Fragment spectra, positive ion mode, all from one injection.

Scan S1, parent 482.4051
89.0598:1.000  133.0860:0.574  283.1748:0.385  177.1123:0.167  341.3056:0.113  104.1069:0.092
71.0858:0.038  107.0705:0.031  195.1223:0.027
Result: Ion C25H56NO7+, likely [M+NH4]+ of C25H52O7; structure open. Confidence 0.88. Retention time: 7.2 min.
Structure candidates for C25H52O7 [M+NH4]+, most likely first: CCCCCCCCCCCCCOCCOCCOCCOCCOCCOCCO, p=27% | CCCCCCCCCCCC(C)OCCOCCOCCOCCOCCOCCO (in silico), p=8% | not listed, p=65%

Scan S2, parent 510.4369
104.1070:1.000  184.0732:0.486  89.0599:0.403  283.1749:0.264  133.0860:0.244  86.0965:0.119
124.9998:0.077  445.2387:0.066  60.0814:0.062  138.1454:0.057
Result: Low-mass fragments fit 133.0860 C6H13O3+, 104.1070 C5H14NO+, 89.0599 C4H9O2+, 86.0965 C5H12N+, 60.0814 C3H10N+. Retention time: 7.3 min.

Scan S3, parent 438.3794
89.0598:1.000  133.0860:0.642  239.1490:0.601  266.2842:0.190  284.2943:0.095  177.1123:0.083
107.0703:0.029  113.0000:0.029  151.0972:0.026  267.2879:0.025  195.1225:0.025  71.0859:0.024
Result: Ion C23H52NO6+, likely [M+NH4]+ of C23H48O6; structure open. Confidence 0.86. Retention time: 7.3 min.
Structure candidates for C23H48O6 [M+NH4]+, most likely first: CCCCCCCCCCCC(C)OCCOCCOCCOCCOCCO (in silico), p=12% | 2-[2-[2-[2-(2-tridecoxyethoxy)ethoxy]ethoxy]ethoxy]ethanol, CCCCCCCCCCCCCOCCOCCOCCOCCOCCO, p=11% | not listed, p=77%

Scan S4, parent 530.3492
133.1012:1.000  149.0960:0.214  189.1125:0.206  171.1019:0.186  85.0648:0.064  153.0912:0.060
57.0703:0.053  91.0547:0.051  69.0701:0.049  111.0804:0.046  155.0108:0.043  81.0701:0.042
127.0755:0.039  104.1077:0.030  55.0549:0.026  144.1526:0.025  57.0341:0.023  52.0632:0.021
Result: Ion C31H48NO6+, likely [M+NH4]+ of C31H44O6; structure open. Likely class: Benzene and substituted derivatives. Confidence 0.89. Retention time: 7.3 min.

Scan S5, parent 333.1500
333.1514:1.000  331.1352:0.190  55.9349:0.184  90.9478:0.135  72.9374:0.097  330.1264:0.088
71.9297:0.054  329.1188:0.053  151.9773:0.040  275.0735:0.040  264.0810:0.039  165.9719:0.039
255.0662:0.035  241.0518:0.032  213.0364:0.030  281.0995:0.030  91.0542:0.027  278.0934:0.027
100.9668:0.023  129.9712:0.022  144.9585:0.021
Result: Reads as iron adduct ion (FeC16H27N3O+). Confidence 0.64. Retention time: 7.3 min.

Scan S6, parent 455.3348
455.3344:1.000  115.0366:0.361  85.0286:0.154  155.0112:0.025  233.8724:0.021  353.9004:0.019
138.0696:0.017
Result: Main product ions: 115.0366 C3H8NaO3+, 85.0286 C4H5O2+. Best ion formula, uncertain: C24H48NaO6+. Confidence 0.73. Retention time: 7.4 min.

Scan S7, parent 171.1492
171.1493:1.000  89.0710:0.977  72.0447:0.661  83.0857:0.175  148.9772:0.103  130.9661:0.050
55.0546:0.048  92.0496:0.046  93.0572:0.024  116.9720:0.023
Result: Peaks explained: 89.0710 C3H9N2O+, 72.0447 C3H6NO+. [M+H]+ of C9H18N2O; best candidate, uncertain: 3-Cyclohexyl-1,1-dimethylurea, CN(C)C(=O)NC1CCCCC1. Confidence 0.59. Retention time: 7.4 min.
Structure candidates for C9H18N2O [M+H]+, most likely first: 3-Cyclohexyl-1,1-dimethylurea, CN(C)C(=O)NC1CCCCC1, p=59% | not listed, p=41%

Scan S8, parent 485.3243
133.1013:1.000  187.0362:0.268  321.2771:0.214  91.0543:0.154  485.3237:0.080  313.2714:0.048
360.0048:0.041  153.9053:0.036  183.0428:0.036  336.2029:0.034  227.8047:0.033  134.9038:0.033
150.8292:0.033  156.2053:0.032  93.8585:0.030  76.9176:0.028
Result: Low-mass fragments fit 133.1013 C10H13+, 91.0543 C7H7+. Retention time: 7.4 min.

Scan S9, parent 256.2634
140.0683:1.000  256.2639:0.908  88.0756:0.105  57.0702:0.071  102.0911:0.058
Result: Fragment formulas: 102.0911 C5H12NO+, 88.0756 C4H10NO+, 57.0702 C4H9+. Ion C16H34NO+, likely [M+H]+ of C16H33NO; structure open. Retention time: 7.4 min.

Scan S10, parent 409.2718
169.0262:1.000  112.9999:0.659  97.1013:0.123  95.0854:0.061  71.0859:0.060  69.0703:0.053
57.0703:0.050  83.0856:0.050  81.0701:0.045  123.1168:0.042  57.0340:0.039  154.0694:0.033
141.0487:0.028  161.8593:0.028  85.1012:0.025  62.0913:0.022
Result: Peaks explained: 169.0262 C4H10O5P+, 112.9999 CH6O4P+, 97.1013 C7H13+, 95.0854 C7H11+. Ion C20H42O6P+, likely [M+H]+ of C20H41O6P; structure open. Confidence 0.89. Retention time: 7.5 min.
Structure candidates for C20H41O6P [M+H]+, most likely first: CCCCCCCCCCCCCCCC1OCC(COP(=O)(O)OC)O1 (in silico), p=19% | not listed, p=81%

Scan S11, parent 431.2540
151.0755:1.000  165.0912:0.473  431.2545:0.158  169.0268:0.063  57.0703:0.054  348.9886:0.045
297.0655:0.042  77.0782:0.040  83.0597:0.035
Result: Ion C20H41NaO6P+, likely [M+Na]+ of C20H41O6P; structure open. Another ion of the same compound would help confirm this. Confidence 0.82. Retention time: 7.5 min.

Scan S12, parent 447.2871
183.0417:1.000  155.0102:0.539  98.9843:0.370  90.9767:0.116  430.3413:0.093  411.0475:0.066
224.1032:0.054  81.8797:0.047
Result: Best ion formula, uncertain: C23H44O6P+. Another ion of the same compound would help confirm this. Confidence 0.67. Retention time: 7.5 min.

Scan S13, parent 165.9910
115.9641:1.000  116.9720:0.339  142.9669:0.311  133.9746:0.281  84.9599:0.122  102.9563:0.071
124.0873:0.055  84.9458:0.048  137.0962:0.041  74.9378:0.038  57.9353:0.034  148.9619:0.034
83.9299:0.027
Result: Reads as inorganic or metal-containing ion. Confidence 0.80. Retention time: 7.5 min.

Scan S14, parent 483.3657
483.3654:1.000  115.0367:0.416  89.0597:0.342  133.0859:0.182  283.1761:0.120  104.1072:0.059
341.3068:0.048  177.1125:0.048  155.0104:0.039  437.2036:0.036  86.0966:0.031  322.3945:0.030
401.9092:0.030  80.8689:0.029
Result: Fragment formulas: 341.3068 C21H41O3+, 115.0367 C3H8NaO3+. Ion C26H52NaO6+, likely [M+Na]+ of C26H52O6; structure open. Confidence 0.79. Retention time: 7.5 min.

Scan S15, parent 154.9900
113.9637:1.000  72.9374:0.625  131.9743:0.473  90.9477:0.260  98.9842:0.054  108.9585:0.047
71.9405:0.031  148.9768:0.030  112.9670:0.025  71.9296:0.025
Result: Reads as inorganic or metal-containing ion. Confidence 0.80. Retention time: 7.6 min.

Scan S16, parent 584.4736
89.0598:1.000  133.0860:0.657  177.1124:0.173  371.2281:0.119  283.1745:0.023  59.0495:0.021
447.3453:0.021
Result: Peaks explained: 371.2281 C16H35O9+, 177.1124 C8H17O4+, 133.0860 C6H13O3+, 89.0598 C4H9O2+. [M+NH4]+ of C30H62O9; a weak lead is CCCCCCCCCCCCCCOCCOCCOCCOCCOCCOCCOCCOCCO or something close to it. Confidence 0.60. Retention time: 7.6 min.
Structure candidates for C30H62O9 [M+NH4]+, most likely first: CCCCCCCCCCCCCCOCCOCCOCCOCCOCCOCCOCCOCCO, p=60% | not listed, p=40%

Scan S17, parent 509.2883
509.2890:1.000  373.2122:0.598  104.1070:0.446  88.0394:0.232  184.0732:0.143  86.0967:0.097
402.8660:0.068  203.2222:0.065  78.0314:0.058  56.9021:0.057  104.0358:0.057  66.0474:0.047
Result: Low-mass fragments fit 104.1070 C5H14NO+, 88.0394 C3H6NO2+, 86.0967 C5H12N+. Retention time: 7.6 min.

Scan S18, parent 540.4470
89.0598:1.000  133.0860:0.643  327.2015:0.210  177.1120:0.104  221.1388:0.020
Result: [M+NH4]+ of C28H58O8; a weak lead is CCCCCCCCCCCCCCOCCOCCOCCOCCOCCOCCOCCO or something close to it. Confidence 0.60. Retention time: 7.6 min.
Structure candidates for C28H58O8 [M+NH4]+, most likely first: CCCCCCCCCCCCCCOCCOCCOCCOCCOCCOCCOCCO, p=60% | not listed, p=40%

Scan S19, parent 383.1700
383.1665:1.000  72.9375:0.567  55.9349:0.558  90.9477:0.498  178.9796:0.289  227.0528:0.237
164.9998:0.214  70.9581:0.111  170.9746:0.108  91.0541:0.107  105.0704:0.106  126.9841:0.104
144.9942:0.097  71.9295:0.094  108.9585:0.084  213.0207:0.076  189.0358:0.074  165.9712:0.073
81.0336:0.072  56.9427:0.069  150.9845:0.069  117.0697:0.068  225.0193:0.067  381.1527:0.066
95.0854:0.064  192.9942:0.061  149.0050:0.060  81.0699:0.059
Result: Reads as iron adduct ion (FeC13H33N3O6+). Confidence 0.82. Retention time: 7.6 min.

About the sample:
Organism or sample type: Mus musculus
Acquired on: Q Exactive
Preparation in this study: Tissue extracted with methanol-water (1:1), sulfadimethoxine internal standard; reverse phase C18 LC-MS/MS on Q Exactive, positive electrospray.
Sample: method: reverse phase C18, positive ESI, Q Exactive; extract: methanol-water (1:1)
Study: ABX 3D Mouse Plates 1-16
